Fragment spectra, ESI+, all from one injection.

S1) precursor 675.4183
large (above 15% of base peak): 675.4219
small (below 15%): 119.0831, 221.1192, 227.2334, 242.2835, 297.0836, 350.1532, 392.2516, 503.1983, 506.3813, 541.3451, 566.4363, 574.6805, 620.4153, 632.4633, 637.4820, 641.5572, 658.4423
Ion formula probably C40H60NaO7+. A better scan would help confirm this. Observed at 196 s.

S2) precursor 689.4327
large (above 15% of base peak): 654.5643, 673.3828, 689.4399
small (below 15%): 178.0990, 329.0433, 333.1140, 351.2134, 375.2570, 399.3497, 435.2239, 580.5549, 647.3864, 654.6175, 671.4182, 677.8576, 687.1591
Losses from the precursor: H2O to 671.4182, C3H6 to 647.3864. No formula scored well. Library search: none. Observed at 198 s.

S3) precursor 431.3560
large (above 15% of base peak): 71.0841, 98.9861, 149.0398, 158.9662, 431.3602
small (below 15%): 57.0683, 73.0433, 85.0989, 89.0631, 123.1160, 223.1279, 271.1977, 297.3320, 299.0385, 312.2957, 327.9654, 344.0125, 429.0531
Fragments with one fitting formula: 71.0841 C5H11+, 57.0683 C4H9+. No formula scored well. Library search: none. Observed at 199 s.

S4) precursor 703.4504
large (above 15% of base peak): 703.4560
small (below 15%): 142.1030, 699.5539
Ion formula probably C42H64NaO7+. A better scan would help confirm this. Observed at 200 s.

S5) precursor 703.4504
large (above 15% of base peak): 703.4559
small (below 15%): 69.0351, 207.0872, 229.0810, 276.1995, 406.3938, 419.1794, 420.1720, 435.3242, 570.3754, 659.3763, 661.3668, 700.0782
Ion formula probably C42H64NaO7+. A better scan would help confirm this. Observed at 200 s.

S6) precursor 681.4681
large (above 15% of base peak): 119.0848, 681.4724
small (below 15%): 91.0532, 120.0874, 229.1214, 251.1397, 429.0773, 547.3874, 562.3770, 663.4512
Ion formula probably C35H70O10P+. Observed at 200 s.
Fragment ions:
m/z 119.0848 C9H11+
m/z 681.4724 C35H70O10P+ (precursor)

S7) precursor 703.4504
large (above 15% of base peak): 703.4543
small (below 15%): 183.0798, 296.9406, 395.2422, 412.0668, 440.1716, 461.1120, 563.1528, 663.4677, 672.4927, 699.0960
Ion formula probably C42H64NaO7+. A better scan would help confirm this. Observed at 202 s.

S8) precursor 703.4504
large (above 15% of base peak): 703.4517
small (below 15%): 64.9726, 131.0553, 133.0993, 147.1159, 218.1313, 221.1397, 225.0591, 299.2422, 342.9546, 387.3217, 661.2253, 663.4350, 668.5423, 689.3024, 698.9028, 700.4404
Ion formula probably C42H64NaO7+. A better scan would help confirm this. Observed at 202 s.

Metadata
Organism or sample type: Antarctic bacteria
Instrument: Agilent QTOF
Medium: R2YE
Treatment: sodium nitroprusside (SNP)
Project: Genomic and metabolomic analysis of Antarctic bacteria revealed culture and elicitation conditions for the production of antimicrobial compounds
